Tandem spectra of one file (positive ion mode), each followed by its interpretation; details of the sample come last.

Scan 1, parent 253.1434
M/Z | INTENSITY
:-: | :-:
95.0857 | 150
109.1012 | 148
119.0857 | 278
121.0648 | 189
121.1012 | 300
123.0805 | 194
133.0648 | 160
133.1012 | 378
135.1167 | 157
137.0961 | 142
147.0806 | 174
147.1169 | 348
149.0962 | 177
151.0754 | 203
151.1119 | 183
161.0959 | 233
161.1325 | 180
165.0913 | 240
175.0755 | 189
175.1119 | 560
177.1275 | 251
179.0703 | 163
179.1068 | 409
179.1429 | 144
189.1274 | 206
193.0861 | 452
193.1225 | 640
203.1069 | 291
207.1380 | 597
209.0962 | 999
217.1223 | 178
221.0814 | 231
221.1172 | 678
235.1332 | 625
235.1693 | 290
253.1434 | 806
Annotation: C14H21O4+; most likely C14H20O4 as [M+H]+. No structure assigned. (p = 0.76). RT = 16.7 min.
Annotated peaks: 95.0857: C7H11+; 109.1012: C8H13+; 119.0857: C9H11+; 121.0648: C8H9O+; 121.1012: C9H13+; 123.0805: C8H11O+; 133.0648: C9H9O+; 133.1012: C10H13+; 135.1167: C10H15+; 137.0961: C9H13O+; 147.0806: C10H11O+; 147.1169: C11H15+; 149.0962: C10H13O+; 151.0754: C9H11O2+; 151.1119: C10H15O+; 161.0959: C11H13O+; 161.1325: C12H17+; 165.0913: C10H13O2+; 175.0755: C11H11O2+; 175.1119: C12H15O+; 177.1275: C12H17O+; 179.0703: C10H11O3+; 179.1068: C11H15O2+; 179.1429: C12H19O+; 189.1274: C13H17O+; 193.0861: C11H13O3+; 193.1225: C12H17O2+; 203.1069: C13H15O2+; 207.1380: C13H19O2+; 217.1223: C14H17O2+; 221.1172: C13H17O3+; 235.1332: C14H19O3+; 253.1434: C14H21O4+ (precursor)

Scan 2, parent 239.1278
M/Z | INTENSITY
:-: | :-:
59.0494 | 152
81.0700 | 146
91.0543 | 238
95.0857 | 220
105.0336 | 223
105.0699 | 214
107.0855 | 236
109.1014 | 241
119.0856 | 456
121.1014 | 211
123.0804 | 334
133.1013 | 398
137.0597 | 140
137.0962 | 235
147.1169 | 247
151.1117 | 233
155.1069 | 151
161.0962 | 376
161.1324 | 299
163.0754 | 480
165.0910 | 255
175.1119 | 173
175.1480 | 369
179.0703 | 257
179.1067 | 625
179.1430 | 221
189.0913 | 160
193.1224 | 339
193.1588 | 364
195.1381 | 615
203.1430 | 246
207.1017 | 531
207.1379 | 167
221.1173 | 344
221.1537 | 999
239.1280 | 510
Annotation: C13H19O4+; most likely C13H18O4 as [M+H]+. No structure assigned. A better scan would help confirm this. (p = 0.80). RT = 16.9 min.
Annotated peaks: 59.0494: C3H7O+; 81.0700: C6H9+; 91.0543: C7H7+; 95.0857: C7H11+; 105.0336: C7H5O+; 105.0699: C8H9+; 107.0855: C8H11+; 109.1014: C8H13+; 119.0856: C9H11+; 121.1014: C9H13+; 123.0804: C8H11O+; 133.1013: C10H13+; 137.0597: C8H9O2+; 137.0962: C9H13O+; 147.1169: C11H15+; 151.1117: C10H15O+; 155.1069: C9H15O2+; 161.0962: C11H13O+; 161.1324: C12H17+; 163.0754: C10H11O2+; 165.0910: C10H13O2+; 175.1119: C12H15O+; 179.0703: C10H11O3+; 179.1067: C11H15O2+; 189.0913: C12H13O2+; 193.1224: C12H17O2+; 195.1381: C12H19O2+; 207.1017: C12H15O3+; 221.1173: C13H17O3+; 239.1280: C13H19O4+ (precursor)

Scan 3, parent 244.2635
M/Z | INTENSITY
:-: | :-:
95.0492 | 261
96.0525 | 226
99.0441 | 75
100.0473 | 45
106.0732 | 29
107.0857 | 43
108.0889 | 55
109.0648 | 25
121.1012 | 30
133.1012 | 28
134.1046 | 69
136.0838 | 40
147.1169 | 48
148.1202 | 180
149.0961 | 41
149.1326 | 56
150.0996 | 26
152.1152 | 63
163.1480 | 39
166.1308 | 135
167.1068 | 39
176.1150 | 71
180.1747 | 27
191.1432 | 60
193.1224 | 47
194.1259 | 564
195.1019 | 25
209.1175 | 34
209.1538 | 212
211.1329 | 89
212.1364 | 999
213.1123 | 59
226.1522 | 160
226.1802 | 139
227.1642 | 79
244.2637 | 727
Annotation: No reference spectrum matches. No confident formula. RT = 16.1 min

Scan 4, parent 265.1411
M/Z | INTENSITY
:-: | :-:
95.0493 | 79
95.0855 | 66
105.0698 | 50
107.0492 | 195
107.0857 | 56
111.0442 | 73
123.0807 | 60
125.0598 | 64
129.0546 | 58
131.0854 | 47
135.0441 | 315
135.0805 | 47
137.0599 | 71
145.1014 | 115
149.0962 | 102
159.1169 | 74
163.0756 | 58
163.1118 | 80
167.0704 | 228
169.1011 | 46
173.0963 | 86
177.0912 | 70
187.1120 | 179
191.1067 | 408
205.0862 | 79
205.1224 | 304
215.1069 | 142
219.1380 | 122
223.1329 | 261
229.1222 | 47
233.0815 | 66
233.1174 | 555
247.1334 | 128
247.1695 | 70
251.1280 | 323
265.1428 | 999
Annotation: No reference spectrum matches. No confident formula. Fragments with one fitting formula: 129.0546 C6H9O3+, 125.0598 C7H9O2+, 123.0807 C8H11O+, 111.0442 C6H7O2+, 107.0857 C8H11+, 95.0855 C7H11+, 95.0493 C6H7O+. RT = 17.1 min

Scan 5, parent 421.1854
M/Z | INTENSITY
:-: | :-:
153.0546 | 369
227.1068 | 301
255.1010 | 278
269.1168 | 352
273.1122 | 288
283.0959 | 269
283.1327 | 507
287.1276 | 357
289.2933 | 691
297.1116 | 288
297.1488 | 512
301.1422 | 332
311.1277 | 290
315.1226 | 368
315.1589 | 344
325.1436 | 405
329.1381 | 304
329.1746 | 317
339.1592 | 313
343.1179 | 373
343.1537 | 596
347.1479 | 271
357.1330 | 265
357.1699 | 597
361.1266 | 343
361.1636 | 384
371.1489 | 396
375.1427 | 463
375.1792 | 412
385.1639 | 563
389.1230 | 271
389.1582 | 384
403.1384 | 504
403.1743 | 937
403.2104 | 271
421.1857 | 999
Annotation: C22H29O8+; most likely C22H28O8 as [M+H]+. No structure assigned. (p = 0.85). RT = 15.0 min.
Annotated peaks: 153.0546: C8H9O3+; 227.1068: C15H15O2+; 255.1010: C16H15O3+; 269.1168: C17H17O3+; 273.1122: C16H17O4+; 283.1327: C18H19O3+; 287.1276: C17H19O4+; 297.1488: C19H21O3+; 311.1277: C19H19O4+; 315.1226: C18H19O5+; 315.1589: C19H23O4+; 325.1436: C20H21O4+; 329.1381: C19H21O5+; 329.1746: C20H25O4+; 339.1592: C21H23O4+; 343.1179: C19H19O6+; 343.1537: C20H23O5+; 357.1330: C20H21O6+; 357.1699: C21H25O5+; 371.1489: C21H23O6+; 385.1639: C22H25O6+; 403.1743: C22H27O7+; 421.1857: C22H29O8+ (precursor)

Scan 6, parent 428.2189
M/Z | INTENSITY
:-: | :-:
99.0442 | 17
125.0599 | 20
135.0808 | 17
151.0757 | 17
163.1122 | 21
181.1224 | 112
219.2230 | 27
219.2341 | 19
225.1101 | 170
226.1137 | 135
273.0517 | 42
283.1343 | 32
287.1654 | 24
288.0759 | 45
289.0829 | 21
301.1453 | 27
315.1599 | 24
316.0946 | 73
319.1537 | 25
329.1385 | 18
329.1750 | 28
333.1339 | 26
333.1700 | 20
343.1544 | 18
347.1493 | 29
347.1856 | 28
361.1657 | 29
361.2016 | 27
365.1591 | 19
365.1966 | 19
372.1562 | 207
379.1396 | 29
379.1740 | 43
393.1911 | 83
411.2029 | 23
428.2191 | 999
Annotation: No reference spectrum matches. No confident formula. Mass differences fit C4H8 to 372.1562. Fragments with one fitting formula: 163.1122 C11H15O+, 151.0757 C9H11O2+, 135.0808 C9H11O+, 125.0599 C7H9O2+, 99.0442 C5H7O2+. RT = 16.9 min

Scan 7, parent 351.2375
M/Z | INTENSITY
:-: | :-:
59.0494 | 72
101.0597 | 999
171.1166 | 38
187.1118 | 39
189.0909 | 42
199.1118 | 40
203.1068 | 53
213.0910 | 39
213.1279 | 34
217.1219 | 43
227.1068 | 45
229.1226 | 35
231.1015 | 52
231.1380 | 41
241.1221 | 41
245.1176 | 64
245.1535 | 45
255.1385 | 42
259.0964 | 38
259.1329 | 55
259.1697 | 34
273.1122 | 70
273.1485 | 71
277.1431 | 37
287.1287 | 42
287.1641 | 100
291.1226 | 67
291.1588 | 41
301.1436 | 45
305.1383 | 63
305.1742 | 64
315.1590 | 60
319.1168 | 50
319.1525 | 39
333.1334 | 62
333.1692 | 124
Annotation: Ion formula probably C17H35O7+. (p = 0.51). RT = 15.7 min.
Annotated peaks: 59.0494: C3H7O+; 101.0597: C5H9O2+; 189.0909: C12H13O2+

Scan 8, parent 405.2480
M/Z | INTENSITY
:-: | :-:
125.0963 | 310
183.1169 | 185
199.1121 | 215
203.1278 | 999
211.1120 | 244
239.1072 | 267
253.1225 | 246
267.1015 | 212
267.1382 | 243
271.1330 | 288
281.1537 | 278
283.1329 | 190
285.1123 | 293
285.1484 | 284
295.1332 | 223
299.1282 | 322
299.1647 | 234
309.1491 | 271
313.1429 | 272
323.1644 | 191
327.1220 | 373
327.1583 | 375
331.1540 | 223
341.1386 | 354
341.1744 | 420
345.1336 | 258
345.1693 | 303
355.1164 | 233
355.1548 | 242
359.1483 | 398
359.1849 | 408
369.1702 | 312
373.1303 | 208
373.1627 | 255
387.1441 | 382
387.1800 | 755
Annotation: Ion formula probably C20H37O8+. Another ion of the same compound would help confirm this. Some main peaks are unassigned, so the spectrum may be mixed. RT = 15.4 min

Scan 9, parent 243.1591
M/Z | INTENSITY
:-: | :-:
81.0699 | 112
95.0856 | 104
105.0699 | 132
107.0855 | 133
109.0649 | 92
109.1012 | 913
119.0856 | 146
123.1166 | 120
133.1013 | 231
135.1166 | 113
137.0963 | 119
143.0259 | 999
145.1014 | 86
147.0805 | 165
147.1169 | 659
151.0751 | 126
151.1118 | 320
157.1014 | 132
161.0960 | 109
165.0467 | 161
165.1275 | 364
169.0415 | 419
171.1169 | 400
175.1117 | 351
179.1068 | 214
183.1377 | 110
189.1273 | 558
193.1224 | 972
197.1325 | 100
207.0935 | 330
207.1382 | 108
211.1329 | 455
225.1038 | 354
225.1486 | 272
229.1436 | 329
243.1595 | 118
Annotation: C13H23O4+; most likely C13H22O4 as [M+H]+. No structure assigned. (p = 0.92). RT = 16.9 min.
Annotated peaks: 81.0699: C6H9+; 95.0856: C7H11+; 105.0699: C8H9+; 107.0855: C8H11+; 109.0649: C7H9O+; 109.1012: C8H13+; 119.0856: C9H11+; 123.1166: C9H15+; 133.1013: C10H13+; 135.1166: C10H15+; 137.0963: C9H13O+; 145.1014: C11H13+; 147.0805: C10H11O+; 147.1169: C11H15+; 151.1118: C10H15O+; 157.1014: C12H13+; 161.0960: C11H13O+; 165.1275: C11H17O+; 171.1169: C13H15+; 175.1117: C12H15O+; 179.1068: C11H15O2+; 183.1377: C11H19O2+; 189.1273: C13H17O+; 193.1224: C12H17O2+; 207.1382: C13H19O2+; 211.1329: C12H19O3+; 225.1486: C13H21O3+; 229.1436: C12H21O4+; 243.1595: C13H23O4+ (precursor)

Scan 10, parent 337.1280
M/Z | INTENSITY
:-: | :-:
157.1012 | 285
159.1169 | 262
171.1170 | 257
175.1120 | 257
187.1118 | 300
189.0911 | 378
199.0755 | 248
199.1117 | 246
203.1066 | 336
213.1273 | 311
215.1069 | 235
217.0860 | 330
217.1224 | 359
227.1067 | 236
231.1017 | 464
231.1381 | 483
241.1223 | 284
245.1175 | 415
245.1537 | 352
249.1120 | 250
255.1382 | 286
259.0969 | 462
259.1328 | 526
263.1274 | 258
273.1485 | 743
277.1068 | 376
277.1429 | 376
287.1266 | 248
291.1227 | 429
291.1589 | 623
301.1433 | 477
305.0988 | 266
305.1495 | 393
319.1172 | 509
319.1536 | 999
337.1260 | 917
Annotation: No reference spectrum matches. No confident formula. Mass differences fit H2O to 319.1172, CH2O2 to 291.1227, C2H4O2 to 277.1068, C2H2O3 to 263.1274. Fragments with one fitting formula: 171.1170 C13H15+, 159.1169 C12H15+, 157.1012 C12H13+. RT = 14.4 min

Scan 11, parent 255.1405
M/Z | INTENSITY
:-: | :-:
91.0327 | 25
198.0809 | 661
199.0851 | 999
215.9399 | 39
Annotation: The ion is C14H21O4+. What was isolated is the M+2 isotope of that ion. RT = 16.3 min

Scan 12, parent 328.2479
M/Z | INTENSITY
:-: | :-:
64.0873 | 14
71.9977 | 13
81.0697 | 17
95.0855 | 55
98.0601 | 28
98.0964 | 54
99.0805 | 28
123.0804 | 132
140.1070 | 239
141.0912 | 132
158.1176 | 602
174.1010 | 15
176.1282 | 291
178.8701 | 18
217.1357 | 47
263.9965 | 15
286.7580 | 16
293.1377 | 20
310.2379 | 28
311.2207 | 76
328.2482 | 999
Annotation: Likely CC(C)CC1NC(=O)CCCCCCCC(C)OC(=O)CC1O or a close isomer (C18H33NO4, [M+H]+). (p = 0.75). RT = 14.6 min.
Annotated peaks: 95.0855: C7H11+; 98.0601: C5H8NO+; 98.0964: C6H12N+; 99.0805: C6H11O+; 123.0804: C8H11O+; 140.1070: C8H14NO+; 141.0912: C8H13O2+; 158.1176: C8H16NO2+; 176.1282: C8H18NO3+; 310.2379: C18H32NO3+; 328.2482: C18H34NO4+ (precursor)
Candidates for C18H33NO4 [M+H]+, with the chance of each: CC(C)CC1NC(=O)CCCCCCCC(C)OC(=O)CC1O: 0.15; other: 0.85

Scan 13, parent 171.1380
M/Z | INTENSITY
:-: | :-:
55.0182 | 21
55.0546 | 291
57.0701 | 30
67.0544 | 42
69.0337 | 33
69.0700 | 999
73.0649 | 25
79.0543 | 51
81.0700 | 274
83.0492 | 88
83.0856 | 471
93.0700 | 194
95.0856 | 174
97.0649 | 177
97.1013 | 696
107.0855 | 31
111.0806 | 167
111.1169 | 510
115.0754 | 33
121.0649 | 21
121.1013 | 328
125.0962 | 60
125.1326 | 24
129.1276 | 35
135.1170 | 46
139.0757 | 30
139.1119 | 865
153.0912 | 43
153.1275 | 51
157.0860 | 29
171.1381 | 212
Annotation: Tentatively the lipid FA 9:1 methyl ester (C10H18O2, [M+H]+). (p = 0.51). RT = 17.1 min.
Annotated peaks: 55.0546: C4H7+; 67.0544: C5H7+; 69.0700: C5H9+; 79.0543: C6H7+; 81.0700: C6H9+; 83.0492: C5H7O+; 83.0856: C6H11+; 93.0700: C7H9+; 95.0856: C7H11+; 97.0649: C6H9O+; 97.1013: C7H13+; 111.0806: C7H11O+; 111.1169: C8H15+; 121.1013: C9H13+; 125.0962: C8H13O+; 135.1170: C10H15+; 139.1119: C9H15O+; 153.1275: C10H17O+; 171.1381: C10H19O2+ (precursor)

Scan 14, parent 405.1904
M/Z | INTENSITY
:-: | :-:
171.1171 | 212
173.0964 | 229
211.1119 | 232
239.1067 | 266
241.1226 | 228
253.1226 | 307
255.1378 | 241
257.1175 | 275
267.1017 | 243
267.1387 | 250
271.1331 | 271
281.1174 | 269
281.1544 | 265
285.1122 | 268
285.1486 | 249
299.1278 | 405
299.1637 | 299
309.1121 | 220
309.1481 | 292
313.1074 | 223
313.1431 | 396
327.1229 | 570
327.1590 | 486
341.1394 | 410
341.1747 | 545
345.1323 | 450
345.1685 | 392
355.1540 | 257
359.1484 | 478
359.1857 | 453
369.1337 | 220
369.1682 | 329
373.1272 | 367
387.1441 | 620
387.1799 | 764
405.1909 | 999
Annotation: C22H29O7+; most likely C22H28O7 as [M+H]+. No structure assigned. (p = 0.83). RT = 15.1 min.
Annotated peaks: 171.1171: C13H15+; 173.0964: C12H13O+; 211.1119: C15H15O+; 239.1067: C16H15O2+; 241.1226: C16H17O2+; 253.1226: C17H17O2+; 255.1378: C17H19O2+; 257.1175: C16H17O3+; 267.1387: C18H19O2+; 271.1331: C17H19O3+; 281.1544: C19H21O2+; 285.1122: C17H17O4+; 285.1486: C18H21O3+; 299.1278: C18H19O4+; 299.1637: C19H23O3+; 309.1121: C19H17O4+; 309.1481: C20H21O3+; 313.1431: C19H21O4+; 327.1229: C19H19O5+; 327.1590: C20H23O4+; 341.1394: C20H21O5+; 341.1747: C21H25O4+; 355.1540: C21H23O5+; 359.1484: C20H23O6+; 359.1857: C21H27O5+; 387.1799: C22H27O6+; 405.1909: C22H29O7+ (precursor)

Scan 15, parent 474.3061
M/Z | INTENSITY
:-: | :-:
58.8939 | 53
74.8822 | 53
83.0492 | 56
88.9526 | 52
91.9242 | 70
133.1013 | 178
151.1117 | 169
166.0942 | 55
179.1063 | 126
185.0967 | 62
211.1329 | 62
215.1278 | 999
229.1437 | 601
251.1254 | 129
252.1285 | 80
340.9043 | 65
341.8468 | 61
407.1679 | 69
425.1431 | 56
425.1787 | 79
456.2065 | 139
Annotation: Ion formula probably C24H44NO8+. Another ion of the same compound would help confirm this. (p = 0.66). RT = 16.5 min.
Annotated peaks: 83.0492: C5H7O+; 133.1013: C10H13+; 151.1117: C10H15O+; 179.1063: C11H15O2+; 185.0967: C13H13O+; 211.1329: C12H19O3+; 215.1278: C11H19O4+; 229.1437: C12H21O4+

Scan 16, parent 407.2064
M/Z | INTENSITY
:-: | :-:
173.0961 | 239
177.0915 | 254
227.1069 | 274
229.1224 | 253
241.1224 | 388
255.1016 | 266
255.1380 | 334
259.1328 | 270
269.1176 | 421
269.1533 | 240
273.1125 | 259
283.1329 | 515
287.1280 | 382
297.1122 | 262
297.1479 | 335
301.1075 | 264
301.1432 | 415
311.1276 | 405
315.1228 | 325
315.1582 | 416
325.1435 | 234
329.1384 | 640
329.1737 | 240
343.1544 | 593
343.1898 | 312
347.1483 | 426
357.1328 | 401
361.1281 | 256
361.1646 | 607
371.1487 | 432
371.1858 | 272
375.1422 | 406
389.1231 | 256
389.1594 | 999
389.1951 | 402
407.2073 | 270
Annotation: C22H31O7+; most likely C22H30O7 as [M+H]+. No structure assigned. (p = 0.77). RT = 14.8 min.
Annotated peaks: 173.0961: C12H13O+; 177.0915: C11H13O2+; 227.1069: C15H15O2+; 229.1224: C15H17O2+; 241.1224: C16H17O2+; 255.1380: C17H19O2+; 259.1328: C16H19O3+; 269.1533: C18H21O2+; 273.1125: C16H17O4+; 287.1280: C17H19O4+; 297.1479: C19H21O3+; 301.1432: C18H21O4+; 311.1276: C19H19O4+; 325.1435: C20H21O4+; 329.1384: C19H21O5+; 343.1544: C20H23O5+; 343.1898: C21H27O4+; 347.1483: C19H23O6+; 361.1646: C20H25O6+; 371.1858: C22H27O5+; 389.1951: C22H29O6+; 407.2073: C22H31O7+ (precursor)

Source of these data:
Source given for the study: environmental samples
Preparation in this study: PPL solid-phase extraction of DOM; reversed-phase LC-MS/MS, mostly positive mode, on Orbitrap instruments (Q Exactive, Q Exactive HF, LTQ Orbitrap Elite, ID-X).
Material: marine dissolved organic matter, PPL extract
Method: laboratory 24
Extract: PPL solid-phase extraction
Title: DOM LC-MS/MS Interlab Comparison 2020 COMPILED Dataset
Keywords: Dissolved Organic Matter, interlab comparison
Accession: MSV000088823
